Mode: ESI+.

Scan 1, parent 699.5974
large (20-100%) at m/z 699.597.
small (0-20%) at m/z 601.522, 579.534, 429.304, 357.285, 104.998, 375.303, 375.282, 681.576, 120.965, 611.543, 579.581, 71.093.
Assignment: Reads as inorganic or metal-containing ion. Retention time: 545 s.

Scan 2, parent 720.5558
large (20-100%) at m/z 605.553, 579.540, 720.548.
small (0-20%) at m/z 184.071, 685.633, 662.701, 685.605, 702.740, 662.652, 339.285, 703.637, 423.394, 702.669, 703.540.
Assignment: Composition C39H79NO8P+; not identified further. Retention time: 545 s.

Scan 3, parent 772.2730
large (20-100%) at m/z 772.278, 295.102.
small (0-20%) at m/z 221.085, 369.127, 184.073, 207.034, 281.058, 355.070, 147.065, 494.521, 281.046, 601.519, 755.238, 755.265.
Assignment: Reads as siloxane background ion. Retention time: 545 s.

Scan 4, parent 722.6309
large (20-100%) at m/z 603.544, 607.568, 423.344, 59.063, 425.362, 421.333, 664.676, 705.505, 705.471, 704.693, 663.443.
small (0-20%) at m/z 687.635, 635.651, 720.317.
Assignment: Composition C44H84NO6+; not identified further. A better scan would help confirm this. Retention time: 548 s.
Assigned peaks: 607.568: C39H75O4+; 425.362: C26H49O4+; 423.344: C26H47O4+; 421.333: C26H45O4+

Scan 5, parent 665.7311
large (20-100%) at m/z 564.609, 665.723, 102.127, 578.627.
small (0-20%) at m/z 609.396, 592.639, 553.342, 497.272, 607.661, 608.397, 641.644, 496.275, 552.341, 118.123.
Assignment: By mass alone: 102.127 C6H16N+. Formula candidates: C44H93N2O+, score 0.34. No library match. Retention time: 557 s.

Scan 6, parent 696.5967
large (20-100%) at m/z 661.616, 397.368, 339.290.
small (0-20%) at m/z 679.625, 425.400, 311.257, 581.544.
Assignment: Best ion formula, uncertain: C45H78NO4+. A better scan would help confirm this. Retention time: 557 s.

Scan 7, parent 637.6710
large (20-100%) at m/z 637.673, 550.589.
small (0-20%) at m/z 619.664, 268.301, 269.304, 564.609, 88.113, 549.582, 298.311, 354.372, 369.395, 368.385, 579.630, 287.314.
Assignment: Likely formula C42H85NO2 ([M+H]+, ion C42H86NO2+). The selected precursor is its M+1 isotope peak. Retention time: 560 s.

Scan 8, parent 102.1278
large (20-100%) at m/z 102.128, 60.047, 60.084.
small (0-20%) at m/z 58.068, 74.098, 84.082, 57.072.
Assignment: Best ion formula, uncertain: C6H16N+. Retention time: 567 s.

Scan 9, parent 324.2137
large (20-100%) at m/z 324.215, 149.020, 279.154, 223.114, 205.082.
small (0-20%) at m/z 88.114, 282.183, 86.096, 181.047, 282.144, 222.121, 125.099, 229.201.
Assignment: Precursor loses C2H7N to 279.154. By mass alone: 86.096 C5H12N+. Possible markers: 86.096 (leucine or isoleucine immonium). No confident formula. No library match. Retention time: 567 s.

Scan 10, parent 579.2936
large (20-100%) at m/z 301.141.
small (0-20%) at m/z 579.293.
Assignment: Composition C32H44NaO8+; not identified further. A better scan would help confirm this. Retention time: 568 s.
Assigned peaks: 579.293: C32H44NaO8+ (precursor); 301.141: C16H22NaO4+

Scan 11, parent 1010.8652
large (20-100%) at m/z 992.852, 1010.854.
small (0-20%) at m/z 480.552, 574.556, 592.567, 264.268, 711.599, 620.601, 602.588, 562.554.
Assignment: Tentatively CCCCCCCCCCCC=CC(O)C(COC1OC(CO)C(O)C(O)C1OC(=O)CCCCCCCCCCCCCCC)NC(=O)C(O)CCCCCCCCCCCCCCCCCCCC or a related isomer (C60H115NO10, [M+H]+). Likely class: Sphingolipids. Retention time: 571 s.
Possible structures for C60H115NO10 [M+H]+ (probability): CCCCCCCCCCCCCC=CC(O)C(COC1OC(CO)C(O)C(O)C1OC(=O)CCCCCCCCCCCCCCC)NC(=O)C(O)CCCCCCCCCCCCCCCCCC 0.27; CCCCCCCCCCCC=CC(O)C(COC1OC(CO)C(O)C(O)C1OC(=O)CCCCCCCCCCCCCCC)NC(=O)C(O)CCCCCCCCCCCCCCCCCCCC 0.03; other 0.70
Assigned peaks: 1010.854: C60H116NO10+ (precursor); 992.852: C60H114NO9+ loss of H2O; 592.567: C38H74NO3+; 574.556: C38H72NO2+; 480.552: C33H70N+; 264.268: C18H34N+

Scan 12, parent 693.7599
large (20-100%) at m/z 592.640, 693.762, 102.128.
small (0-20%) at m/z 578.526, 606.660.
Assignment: Reads as inorganic or metal-containing ion. Retention time: 578 s.

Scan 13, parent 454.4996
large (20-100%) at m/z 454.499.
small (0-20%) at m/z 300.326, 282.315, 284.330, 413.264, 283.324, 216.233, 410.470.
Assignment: Likely formula C30H64NO ([M]+, ion C30H64NO+). Retention time: 582 s.
Assigned peaks: 454.499: C30H64NO+ (precursor); 300.326: C19H42NO+; 284.330: C19H42N+; 282.315: C19H40N+; 216.233: C13H30NO+

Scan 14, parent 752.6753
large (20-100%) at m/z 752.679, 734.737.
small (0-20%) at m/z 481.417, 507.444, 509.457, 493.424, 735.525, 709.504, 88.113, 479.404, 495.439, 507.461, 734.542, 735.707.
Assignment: Best ion formula, uncertain: C46H90NO6+. Retention time: 583 s.

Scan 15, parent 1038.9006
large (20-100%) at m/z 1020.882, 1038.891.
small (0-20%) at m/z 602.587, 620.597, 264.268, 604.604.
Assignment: Likely formula C62H119NO10 ([M+H]+, ion C62H120NO10+). Retention time: 584 s.
Possible structures for C62H119NO10 [M+H]+ (probability): CCCCCCCCCCCCCC=CC(O)C(COC1OC(CO)C(O)C(O)C1OC(=O)CCCCCCCCCCCCCCC)NC(=O)C(O)CCCCCCCCCCCCCCCCCCCC 0.30; CCCCCCCCCCCC=CC(O)C(COC1OC(CO)C(O)C(O)C1OC(=O)CCCCCCCCCCCCCCC)NC(=O)C(O)CCCCCCCCCCCCCCCCCCCCCC 0.06; other 0.64
Assigned peaks: 1038.891: C62H120NO10+ (precursor); 1020.882: C62H118NO9+ loss of H2O; 620.597: C40H78NO3+; 602.587: C40H76NO2+; 264.268: C18H34N+

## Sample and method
Source: Mus musculus
This injection: strain: C57BL/6; treatment: high-fat diet, diet reversed to control; time: 24 weeks of age; material: sciatic nerve
Study: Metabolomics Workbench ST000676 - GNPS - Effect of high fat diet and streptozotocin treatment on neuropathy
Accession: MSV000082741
